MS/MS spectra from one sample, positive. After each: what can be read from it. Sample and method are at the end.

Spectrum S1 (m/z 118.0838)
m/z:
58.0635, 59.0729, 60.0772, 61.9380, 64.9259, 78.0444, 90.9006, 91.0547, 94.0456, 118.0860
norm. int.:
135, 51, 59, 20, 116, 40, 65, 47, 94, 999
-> Neutral losses: C2H4O2 to 58.0635. Fragments with one fitting formula: 58.0635 C3H8N+. No formula scored well. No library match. RT = 18 s

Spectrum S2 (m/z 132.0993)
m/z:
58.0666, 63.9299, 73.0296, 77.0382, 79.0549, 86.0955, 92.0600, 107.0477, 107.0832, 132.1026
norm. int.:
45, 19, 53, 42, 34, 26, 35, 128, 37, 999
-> Fragments with one fitting formula: 86.0955 C5H12N+. Possible markers: 86.0955 (leucine or isoleucine immonium). No formula scored well. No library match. RT = 19 s

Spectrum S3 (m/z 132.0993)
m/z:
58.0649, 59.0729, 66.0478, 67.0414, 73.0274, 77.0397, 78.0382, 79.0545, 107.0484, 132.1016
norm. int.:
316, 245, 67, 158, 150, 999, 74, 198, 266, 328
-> Ion C6H14NO2+, likely [M+H]+ of C6H13NO2; structure open. RT = 19 s

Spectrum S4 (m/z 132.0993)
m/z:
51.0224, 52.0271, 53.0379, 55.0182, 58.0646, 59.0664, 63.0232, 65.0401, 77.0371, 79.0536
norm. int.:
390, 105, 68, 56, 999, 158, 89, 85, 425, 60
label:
C4H3+, -, C4H5+, C3H3O+, C3H8N+, -, C5H3+, -, -, C6H7+
-> Ion C6H14NO2+, likely [M+H]+ of C6H13NO2; structure open. (p = 0.86). RT = 19 s.
Chance of each structure for C6H13NO2 [M+H]+: Alanine betaine, CC(C(=O)[O-])[N+](C)(C)C: 0.10 | other: 0.90

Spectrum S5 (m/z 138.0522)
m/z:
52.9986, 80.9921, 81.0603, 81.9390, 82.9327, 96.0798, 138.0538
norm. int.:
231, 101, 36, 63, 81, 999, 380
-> Tentative composition C7H8NO2+. Some main peaks are unassigned, so the spectrum may be mixed. RT = 19 s

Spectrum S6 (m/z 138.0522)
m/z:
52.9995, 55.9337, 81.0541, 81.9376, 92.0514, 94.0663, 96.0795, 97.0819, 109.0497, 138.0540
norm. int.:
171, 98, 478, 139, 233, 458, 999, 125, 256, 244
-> Tentative composition C5H9NNaO2+. A better scan would help confirm this. Some main peaks are unassigned, so the spectrum may be mixed. RT = 19 s

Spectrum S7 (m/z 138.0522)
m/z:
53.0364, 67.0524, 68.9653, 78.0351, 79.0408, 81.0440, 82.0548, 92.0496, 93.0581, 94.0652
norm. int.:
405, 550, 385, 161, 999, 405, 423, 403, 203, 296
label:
-, -, -, C5H4N+, -, -, -, -, -, -
-> Tentative composition C5H9NNaO2+. A better scan would help confirm this. (p = 0.69). RT = 19 s

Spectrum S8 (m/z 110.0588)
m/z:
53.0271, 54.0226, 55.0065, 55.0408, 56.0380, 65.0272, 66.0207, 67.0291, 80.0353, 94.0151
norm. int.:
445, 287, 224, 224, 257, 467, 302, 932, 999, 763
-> Tentative composition C6H8NO+. A better scan would help confirm this. Some main peaks are unassigned, so the spectrum may be mixed. RT = 22 s

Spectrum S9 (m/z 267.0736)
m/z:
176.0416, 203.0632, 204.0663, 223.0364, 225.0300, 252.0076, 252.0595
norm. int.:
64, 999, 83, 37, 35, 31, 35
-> Tentative composition C10H16N2NaO3S+. A better scan would help confirm this. RT = 24 s

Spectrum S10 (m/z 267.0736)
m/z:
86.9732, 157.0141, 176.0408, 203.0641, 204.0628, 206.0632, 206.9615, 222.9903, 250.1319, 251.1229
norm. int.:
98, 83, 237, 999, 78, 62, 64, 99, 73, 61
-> Tentative composition C10H16N2NaO3S+. A better scan would help confirm this. RT = 24 s

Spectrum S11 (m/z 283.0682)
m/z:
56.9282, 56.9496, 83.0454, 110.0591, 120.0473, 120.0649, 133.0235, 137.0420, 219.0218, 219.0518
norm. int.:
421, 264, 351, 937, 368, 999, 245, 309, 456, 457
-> Neutral losses: CH2O2 + H2O to 219.0518. Fragments with one fitting formula: 120.0649 C4H10NO3+. No formula scored well. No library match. RT = 24 s

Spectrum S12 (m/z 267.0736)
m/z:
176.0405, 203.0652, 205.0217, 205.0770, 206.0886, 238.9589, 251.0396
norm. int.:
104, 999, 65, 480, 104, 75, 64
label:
-, C10H12NaO3+, -, C9H14N2NaS+, -, -, -
-> Tentative composition C10H16N2NaO3S+. A better scan would help confirm this. (p = 0.59). RT = 25 s.
Chance of each structure for C10H16N2O3S [M+Na]+: Cyclo(L-Pro-OMet), C[S+]([O-])CCC1NC(=O)C2CCCN2C1=O: 0.22 | other: 0.78

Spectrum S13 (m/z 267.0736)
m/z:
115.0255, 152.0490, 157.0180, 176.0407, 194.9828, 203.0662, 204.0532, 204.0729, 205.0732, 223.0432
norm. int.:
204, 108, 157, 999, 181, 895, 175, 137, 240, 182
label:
C5H4N2Na+, C6H11NNaS+, -, -, C5H4N2NaO3S+, C10H12NaO3+, -, -, -, -
-> Tentative composition C10H16N2NaO3S+. A better scan would help confirm this. (p = 0.62). RT = 25 s.
Chance of each structure for C10H16N2O3S [M+Na]+: Cyclo(L-Pro-OMet), C[S+]([O-])CCC1NC(=O)C2CCCN2C1=O: 0.22 | other: 0.78

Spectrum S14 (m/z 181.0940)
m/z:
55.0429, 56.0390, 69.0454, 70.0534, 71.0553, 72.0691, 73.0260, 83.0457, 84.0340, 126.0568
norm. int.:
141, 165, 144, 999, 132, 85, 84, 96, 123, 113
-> Tentative composition C5H9N8+. (p = 0.58). RT = 25 s.
Chance of each structure for C5H8N8 [M+H]+: 5-[3-(2H-tetrazol-5-yl)propyl]-2H-tetrazole, C(Cc1nn[nH]n1)Cc1nn[nH]n1: 0.43 | other: 0.57

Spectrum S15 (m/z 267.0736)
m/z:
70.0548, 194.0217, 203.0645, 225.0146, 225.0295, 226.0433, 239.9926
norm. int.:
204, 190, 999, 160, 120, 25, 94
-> Tentative composition C10H16N2NaO3S+. A better scan would help confirm this. RT = 27 s

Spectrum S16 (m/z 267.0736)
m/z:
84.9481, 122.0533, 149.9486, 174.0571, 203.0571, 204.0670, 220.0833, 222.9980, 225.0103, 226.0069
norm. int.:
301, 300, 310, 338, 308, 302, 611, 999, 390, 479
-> Tentative composition C10H16N2NaO3S+. A better scan would help confirm this. Some main peaks are unassigned, so the spectrum may be mixed. RT = 27 s

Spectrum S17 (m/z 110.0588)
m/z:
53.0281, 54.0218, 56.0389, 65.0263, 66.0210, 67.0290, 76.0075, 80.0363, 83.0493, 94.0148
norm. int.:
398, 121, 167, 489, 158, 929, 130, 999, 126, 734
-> Composition C6H8NO+; not identified further. A better scan would help confirm this. Some main peaks are unassigned, so the spectrum may be mixed. RT = 28 s

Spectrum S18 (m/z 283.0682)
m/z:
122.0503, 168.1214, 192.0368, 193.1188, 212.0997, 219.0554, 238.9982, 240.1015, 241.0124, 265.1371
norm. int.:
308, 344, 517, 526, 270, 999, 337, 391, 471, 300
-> No formula scored well. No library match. RT = 28 s

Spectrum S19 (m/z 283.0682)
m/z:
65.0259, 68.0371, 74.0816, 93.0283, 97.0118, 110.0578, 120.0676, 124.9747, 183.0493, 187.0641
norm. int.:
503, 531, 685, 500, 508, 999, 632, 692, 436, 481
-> No formula scored well. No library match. RT = 28 s

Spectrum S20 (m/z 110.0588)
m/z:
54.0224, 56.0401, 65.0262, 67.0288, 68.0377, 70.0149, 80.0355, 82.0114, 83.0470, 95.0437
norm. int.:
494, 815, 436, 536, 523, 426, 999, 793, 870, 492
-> Composition C6H8NO+; not identified further. A better scan would help confirm this. Some main peaks are unassigned, so the spectrum may be mixed. RT = 30 s

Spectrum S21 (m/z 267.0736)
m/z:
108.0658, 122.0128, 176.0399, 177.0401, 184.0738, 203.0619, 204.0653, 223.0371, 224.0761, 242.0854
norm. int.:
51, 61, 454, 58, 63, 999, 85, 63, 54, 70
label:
C3H10NO3+, -, -, -, -, C9H12N2NaS+, -, C9H12NaO3S+, -, -
-> Tentative composition C10H16N2NaO3S+. A better scan would help confirm this. (p = 0.63). RT = 31 s.
Chance of each structure for C10H16N2O3S [M+Na]+: Cyclo(L-Pro-OMet), C[S+]([O-])CCC1NC(=O)C2CCCN2C1=O: 0.22 | other: 0.78

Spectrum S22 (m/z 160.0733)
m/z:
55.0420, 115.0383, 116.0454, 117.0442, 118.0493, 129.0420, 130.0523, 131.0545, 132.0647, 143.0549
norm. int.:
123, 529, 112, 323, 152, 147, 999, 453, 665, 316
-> Tentative composition C8H11NNaO+. Another ion of the same compound would help confirm this. RT = 31 s

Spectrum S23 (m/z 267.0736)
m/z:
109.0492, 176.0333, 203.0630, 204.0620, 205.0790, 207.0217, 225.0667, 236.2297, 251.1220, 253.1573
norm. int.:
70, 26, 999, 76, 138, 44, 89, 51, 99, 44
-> Tentative composition C10H16N2NaO3S+. A better scan would help confirm this. RT = 32 s

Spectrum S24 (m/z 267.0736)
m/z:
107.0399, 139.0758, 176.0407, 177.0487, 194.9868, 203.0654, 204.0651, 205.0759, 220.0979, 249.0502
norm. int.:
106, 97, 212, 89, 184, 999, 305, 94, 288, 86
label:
-, C8H11O2+, -, C9H9N2S+, -, C10H12NaO3+, -, C9H14N2NaS+, -, -
-> Tentative composition C10H16N2NaO3S+. A better scan would help confirm this. (p = 0.63). RT = 32 s.
Chance of each structure for C10H16N2O3S [M+Na]+: Cyclo(L-Pro-OMet), C[S+]([O-])CCC1NC(=O)C2CCCN2C1=O: 0.22 | other: 0.78

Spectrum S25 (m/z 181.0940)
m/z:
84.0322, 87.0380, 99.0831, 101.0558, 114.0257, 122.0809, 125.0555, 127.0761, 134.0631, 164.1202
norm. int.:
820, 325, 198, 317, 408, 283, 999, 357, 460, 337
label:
-, -, -, -, -, -, C5H10NaO2+, C7H11O2+, -, -
-> Tentative composition C7H14N2NaO2+. Another ion of the same compound would help confirm this. (p = 0.62). RT = 32 s

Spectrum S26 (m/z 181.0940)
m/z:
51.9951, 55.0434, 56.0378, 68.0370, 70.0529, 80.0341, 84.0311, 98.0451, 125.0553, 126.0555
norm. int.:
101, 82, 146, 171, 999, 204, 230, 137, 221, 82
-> Tentative composition C5H9N8+. (p = 0.56). RT = 33 s.
Chance of each structure for C5H8N8 [M+H]+: 5-[3-(2H-tetrazol-5-yl)propyl]-2H-tetrazole, C(Cc1nn[nH]n1)Cc1nn[nH]n1: 0.39 | other: 0.61

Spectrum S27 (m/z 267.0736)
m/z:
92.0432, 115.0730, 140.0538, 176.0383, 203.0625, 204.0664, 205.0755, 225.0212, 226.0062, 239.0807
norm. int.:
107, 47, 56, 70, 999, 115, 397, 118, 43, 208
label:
-, -, C7H10NS+, C6H10NO3S+, C9H12N2NaS+, -, C9H14N2NaS+, -, -, C9H16N2NaO2S+
-> Tentative composition C10H16N2NaO3S+. A better scan would help confirm this. (p = 0.62). RT = 34 s.
Chance of each structure for C10H16N2O3S [M+Na]+: Cyclo(L-Pro-OMet), C[S+]([O-])CCC1NC(=O)C2CCCN2C1=O: 0.22 | other: 0.78

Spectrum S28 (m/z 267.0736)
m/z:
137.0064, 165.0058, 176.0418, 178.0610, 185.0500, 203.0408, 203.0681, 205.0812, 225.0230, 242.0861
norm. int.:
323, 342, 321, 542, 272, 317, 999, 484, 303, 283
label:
C7H5OS+, -, -, -, -, -, C10H12NaO3+, C10H14NaO3+, -, -
-> Tentative composition C10H16N2NaO3S+. A better scan would help confirm this. (p = 0.62). RT = 34 s.
Chance of each structure for C10H16N2O3S [M+Na]+: Cyclo(L-Pro-OMet), C[S+]([O-])CCC1NC(=O)C2CCCN2C1=O: 0.22 | other: 0.78

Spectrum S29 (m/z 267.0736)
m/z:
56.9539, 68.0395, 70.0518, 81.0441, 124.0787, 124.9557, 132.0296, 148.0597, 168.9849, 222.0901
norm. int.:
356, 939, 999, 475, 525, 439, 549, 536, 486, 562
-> Tentative composition C10H16N2NaO3S+. A better scan would help confirm this. RT = 34 s

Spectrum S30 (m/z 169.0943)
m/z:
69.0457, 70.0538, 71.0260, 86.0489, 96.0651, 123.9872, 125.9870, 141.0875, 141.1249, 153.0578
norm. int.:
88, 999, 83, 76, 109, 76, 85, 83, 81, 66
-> No formula scored well. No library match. RT = 35 s

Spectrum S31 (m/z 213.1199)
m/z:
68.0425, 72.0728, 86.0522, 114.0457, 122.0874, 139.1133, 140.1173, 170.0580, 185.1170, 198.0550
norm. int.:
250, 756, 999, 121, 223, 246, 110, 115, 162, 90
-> No formula scored well. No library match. RT = 40 s

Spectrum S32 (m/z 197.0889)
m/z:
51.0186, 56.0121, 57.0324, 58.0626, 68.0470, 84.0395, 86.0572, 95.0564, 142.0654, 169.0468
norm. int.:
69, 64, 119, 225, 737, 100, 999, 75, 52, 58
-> Neutral losses: C5H7NO3 to 68.0470. Fragments with one fitting formula: 57.0324 C3H5O+, 56.0121 C2H2NO+. No formula scored well. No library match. RT = 41 s

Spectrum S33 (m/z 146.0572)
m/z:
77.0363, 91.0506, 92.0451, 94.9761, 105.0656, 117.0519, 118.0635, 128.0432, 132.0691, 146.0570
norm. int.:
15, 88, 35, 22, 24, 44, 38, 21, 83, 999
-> Composition C7H9NNaO+; not identified further. A better scan would help confirm this. RT = 42 s

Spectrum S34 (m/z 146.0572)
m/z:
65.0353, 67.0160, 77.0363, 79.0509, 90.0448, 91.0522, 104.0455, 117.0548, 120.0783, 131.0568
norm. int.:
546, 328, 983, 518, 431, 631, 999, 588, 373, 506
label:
-, -, -, -, -, -, C5H7NNa+, -, -, -
-> Tentative composition C7H9NNaO+. (p = 0.66). RT = 42 s.
Chance of each structure for C7H9NO [M+Na]+: 2-(Pyridin-2-yl)ethanol, OCCc1ccccn1: 0.07 | o-Anisidine, COc1ccccc1N: 0.03 | other: 0.90

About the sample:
Organism or sample type: Antarctic bacteria
Mass spectrometer: Agilent QTOF
Study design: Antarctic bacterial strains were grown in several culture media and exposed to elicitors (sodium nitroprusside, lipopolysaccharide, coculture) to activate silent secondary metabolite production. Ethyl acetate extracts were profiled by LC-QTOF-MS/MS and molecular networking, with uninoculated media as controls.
Medium: YEME
Treatment: untreated control
Title: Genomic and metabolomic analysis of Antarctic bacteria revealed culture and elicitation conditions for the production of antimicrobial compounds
Keywords: Metabolome, Antarctic, Bacteria
